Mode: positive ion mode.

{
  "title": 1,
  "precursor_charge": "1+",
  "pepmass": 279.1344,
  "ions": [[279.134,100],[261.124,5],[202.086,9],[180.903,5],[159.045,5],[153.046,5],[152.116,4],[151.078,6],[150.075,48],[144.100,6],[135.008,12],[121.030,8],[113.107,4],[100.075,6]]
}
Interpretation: Losses from the precursor: H2O to 261.124. Small ions: 152.116 C8H14N3+, 113.107 C6H13N2+. Candidate ion formulas, none certain: C11H23N2O4S+ (score 0.14, explains 62%). Eluted at 5.7 min. Energy setting: 20.

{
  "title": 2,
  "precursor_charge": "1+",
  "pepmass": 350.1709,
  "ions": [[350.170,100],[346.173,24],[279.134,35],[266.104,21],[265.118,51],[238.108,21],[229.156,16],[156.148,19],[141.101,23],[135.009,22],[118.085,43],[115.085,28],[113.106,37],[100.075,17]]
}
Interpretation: Tentative composition C17H29KNO4+. Another ion of the same compound would help confirm this. Eluted at 5.7 min. Energy setting: 26.

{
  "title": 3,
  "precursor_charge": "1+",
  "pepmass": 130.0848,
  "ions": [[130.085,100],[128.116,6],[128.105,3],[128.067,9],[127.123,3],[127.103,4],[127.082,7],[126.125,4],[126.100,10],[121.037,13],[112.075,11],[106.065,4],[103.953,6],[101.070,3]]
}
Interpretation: Tentative composition C6H12NO2+. A better scan would help confirm this. Eluted at 5.8 min. Energy setting: 8.

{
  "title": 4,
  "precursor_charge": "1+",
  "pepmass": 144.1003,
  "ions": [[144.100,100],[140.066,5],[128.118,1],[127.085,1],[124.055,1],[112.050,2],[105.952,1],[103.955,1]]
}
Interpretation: Ion formula C7H14NO2+; adduct and structure open. A better scan would help confirm this. Eluted at 5.8 min. Energy setting: 9.

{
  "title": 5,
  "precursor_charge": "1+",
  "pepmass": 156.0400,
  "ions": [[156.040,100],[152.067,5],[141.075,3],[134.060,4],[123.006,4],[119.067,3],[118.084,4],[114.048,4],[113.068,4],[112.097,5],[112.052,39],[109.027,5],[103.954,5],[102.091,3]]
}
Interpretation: Unknown. Eluted at 5.8 min. Energy setting: 10.

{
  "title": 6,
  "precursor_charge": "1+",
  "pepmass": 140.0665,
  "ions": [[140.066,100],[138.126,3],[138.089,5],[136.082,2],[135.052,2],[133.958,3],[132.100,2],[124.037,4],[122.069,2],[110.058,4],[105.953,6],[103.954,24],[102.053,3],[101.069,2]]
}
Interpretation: Not annotated. Eluted at 5.8 min. Energy setting: 9.

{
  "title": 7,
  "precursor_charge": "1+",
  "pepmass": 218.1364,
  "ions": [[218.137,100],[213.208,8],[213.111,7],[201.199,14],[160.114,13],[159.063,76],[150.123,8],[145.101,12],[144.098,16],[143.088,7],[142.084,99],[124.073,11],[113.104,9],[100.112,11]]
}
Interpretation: Tentative composition C10H20NO4+. Eluted at 5.9 min. Energy setting: 15.

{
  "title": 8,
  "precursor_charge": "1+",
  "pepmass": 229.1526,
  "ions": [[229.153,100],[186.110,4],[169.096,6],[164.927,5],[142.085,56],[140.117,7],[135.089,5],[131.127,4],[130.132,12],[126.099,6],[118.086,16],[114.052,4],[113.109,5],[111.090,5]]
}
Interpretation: Tentative composition C11H21N2O3+. A better scan would help confirm this. Eluted at 5.9 min. Energy setting: 16.
Peaks: m/z 229.153 C11H21N2O3+ (precursor) | m/z 186.110 C9H16NO3+ loss of C2H5N | m/z 169.096 C8H13N2O2+ loss of C3H8O | m/z 142.085 C7H12NO2+ loss of C4H9NO | m/z 118.086 C5H12NO2+ loss of C6H9NO

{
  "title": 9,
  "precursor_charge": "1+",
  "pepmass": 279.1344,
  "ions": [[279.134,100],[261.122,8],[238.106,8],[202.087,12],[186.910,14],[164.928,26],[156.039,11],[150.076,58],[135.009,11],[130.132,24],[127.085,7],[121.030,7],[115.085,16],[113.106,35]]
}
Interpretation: Losses from the precursor: H2O to 261.122. Small ions: 115.085 C5H11N2O+, 113.106 C6H13N2+. Eluted at 5.9 min. Energy setting: 20.

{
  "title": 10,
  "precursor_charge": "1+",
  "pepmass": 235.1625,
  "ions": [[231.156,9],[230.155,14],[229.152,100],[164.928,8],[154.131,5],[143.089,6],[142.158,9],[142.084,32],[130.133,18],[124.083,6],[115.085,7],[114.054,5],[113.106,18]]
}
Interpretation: Tentative composition C10H23N2O4+. Another ion of the same compound would help confirm this. Much of the strong signal is not assigned to this ion. Eluted at 5.9 min. Energy setting: 16.

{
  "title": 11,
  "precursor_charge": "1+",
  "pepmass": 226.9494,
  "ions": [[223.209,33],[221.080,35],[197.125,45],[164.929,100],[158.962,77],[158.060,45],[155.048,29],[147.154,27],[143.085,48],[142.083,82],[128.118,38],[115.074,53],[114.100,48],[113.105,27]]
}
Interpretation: Unassigned. Eluted at 6.0 min. Energy setting: 16.

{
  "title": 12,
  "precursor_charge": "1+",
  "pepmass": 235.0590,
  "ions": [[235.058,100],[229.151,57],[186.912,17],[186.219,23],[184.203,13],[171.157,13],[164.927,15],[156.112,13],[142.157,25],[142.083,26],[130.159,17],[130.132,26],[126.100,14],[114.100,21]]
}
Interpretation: Unassigned. Eluted at 6.0 min. Energy setting: 16.

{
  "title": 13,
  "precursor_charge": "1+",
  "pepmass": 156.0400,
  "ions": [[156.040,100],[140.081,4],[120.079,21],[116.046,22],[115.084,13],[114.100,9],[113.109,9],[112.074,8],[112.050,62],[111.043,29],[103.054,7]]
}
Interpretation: Tentative composition C5H11KNO2+. Another ion of the same compound would help confirm this. Eluted at 6.0 min. Energy setting: 10.

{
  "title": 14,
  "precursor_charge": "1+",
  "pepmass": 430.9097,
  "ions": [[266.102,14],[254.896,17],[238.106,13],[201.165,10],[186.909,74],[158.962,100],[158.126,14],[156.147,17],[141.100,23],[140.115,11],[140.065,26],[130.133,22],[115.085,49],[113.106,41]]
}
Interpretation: Small ions: 130.133 C6H16N3+, 115.085 C5H11N2O+, 113.106 C6H13N2+. Eluted at 6.0 min. Energy setting: 32.

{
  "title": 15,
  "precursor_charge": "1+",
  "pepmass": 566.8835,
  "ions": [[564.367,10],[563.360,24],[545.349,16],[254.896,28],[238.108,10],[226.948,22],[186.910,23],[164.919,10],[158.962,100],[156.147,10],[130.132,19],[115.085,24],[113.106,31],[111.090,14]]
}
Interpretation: Small ions: 130.132 C6H16N3+, 113.106 C6H13N2+. Eluted at 6.0 min. Energy setting: 43.

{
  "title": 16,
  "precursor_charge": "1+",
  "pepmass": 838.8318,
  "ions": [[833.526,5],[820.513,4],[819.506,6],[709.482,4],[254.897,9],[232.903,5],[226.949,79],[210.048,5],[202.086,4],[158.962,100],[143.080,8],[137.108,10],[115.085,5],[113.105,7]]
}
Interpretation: Likely salt cluster ion: C12O12F18Na7+. A better scan would help confirm this. Eluted at 6.1 min. Energy setting: 65.

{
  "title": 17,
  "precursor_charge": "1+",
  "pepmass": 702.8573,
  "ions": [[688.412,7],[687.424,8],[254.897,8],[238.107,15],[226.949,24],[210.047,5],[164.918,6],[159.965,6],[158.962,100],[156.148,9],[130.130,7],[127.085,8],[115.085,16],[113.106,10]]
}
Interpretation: Small ions: 156.148 C8H18N3+, 113.106 C6H13N2+. Eluted at 6.1 min. Energy setting: 54.

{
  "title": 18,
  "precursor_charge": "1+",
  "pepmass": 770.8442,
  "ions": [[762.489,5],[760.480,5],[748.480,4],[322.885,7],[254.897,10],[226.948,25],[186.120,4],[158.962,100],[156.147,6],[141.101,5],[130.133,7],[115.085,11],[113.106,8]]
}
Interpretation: Small ions: 156.147 C8H18N3+, 130.133 C6H16N3+, 113.106 C6H13N2+. Eluted at 6.1 min. Energy setting: 59.2.

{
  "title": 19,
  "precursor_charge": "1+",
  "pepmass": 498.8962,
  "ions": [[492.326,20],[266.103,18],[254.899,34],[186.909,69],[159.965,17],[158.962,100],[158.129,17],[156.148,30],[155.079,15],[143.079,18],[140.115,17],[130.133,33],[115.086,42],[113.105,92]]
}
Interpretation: Small ions: 156.148 C8H18N3+, 130.133 C6H16N3+, 115.086 C5H11N2O+. Eluted at 6.1 min. Energy setting: 37.

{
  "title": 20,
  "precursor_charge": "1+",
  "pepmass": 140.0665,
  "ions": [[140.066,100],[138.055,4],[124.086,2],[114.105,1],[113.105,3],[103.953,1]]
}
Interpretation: Tentative composition C5H11NNaO2+. Another ion of the same compound would help confirm this. Eluted at 6.1 min. Energy setting: 9.

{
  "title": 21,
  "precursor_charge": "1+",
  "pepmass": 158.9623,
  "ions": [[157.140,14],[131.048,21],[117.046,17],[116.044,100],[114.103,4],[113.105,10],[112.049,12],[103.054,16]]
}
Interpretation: No confident match or formula. Eluted at 6.1 min. Energy setting: 10.

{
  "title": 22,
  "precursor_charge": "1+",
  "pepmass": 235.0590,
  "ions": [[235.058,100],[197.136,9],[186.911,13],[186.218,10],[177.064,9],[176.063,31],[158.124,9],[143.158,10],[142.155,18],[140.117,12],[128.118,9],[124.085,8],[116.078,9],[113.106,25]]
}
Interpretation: Unassigned. Eluted at 6.1 min. Energy setting: 16.

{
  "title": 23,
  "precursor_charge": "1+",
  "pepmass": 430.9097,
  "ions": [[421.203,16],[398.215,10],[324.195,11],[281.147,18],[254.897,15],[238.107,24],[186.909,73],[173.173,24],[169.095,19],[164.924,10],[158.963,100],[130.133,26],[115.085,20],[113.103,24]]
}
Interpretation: Small ions: 130.133 C6H16N3+, 115.085 C5H11N2O+. Eluted at 6.1 min. Energy setting: 32.

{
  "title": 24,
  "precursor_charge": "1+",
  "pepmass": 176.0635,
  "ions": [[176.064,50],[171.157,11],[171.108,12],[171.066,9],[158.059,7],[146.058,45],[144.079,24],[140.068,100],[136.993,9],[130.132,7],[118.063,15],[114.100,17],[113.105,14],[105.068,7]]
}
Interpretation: No confident match or formula. Eluted at 6.2 min. Energy setting: 12.

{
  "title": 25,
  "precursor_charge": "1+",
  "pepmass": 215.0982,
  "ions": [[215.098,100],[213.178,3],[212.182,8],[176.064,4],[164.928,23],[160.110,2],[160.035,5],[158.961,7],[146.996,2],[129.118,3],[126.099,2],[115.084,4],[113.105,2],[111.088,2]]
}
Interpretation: Not annotated. Eluted at 6.2 min. Energy setting: 15.

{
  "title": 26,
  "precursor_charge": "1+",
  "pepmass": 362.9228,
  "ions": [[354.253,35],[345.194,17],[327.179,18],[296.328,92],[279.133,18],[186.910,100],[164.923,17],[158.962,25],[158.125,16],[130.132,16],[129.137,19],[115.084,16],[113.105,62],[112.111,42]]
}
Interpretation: Small ions: 130.132 C6H16N3+, 129.137 C7H17N2+, 113.105 C6H13N2+, 112.111 C7H14N+. Eluted at 6.2 min. Energy setting: 27.

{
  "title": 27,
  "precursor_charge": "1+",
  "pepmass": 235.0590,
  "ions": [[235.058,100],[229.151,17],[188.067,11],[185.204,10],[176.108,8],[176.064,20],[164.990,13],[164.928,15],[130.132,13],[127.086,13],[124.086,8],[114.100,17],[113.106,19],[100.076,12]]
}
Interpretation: Small ions: 124.086 C6H10N3+. Eluted at 6.3 min. Energy setting: 16.

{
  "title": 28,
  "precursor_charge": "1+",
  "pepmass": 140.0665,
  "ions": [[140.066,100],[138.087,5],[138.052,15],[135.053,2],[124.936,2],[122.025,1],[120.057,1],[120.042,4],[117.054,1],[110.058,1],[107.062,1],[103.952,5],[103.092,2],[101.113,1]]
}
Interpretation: Tentative composition C5H11NNaO2+. Another ion of the same compound would help confirm this. Eluted at 6.3 min. Energy setting: 9.

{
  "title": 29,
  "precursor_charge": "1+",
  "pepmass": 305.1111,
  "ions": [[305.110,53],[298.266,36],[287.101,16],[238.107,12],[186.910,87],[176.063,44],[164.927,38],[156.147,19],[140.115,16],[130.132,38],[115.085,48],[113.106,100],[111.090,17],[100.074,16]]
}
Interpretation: Tentative composition C10H22N2NaO5S+. Another ion of the same compound would help confirm this. Eluted at 6.3 min. Energy setting: 22.

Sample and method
Organism: Homo sapiens
MS platform: Agilent 6550 QTOF
Clinical group: unexplained infertility
Method: HILIC positive mode
Material: follicular fluid
Sample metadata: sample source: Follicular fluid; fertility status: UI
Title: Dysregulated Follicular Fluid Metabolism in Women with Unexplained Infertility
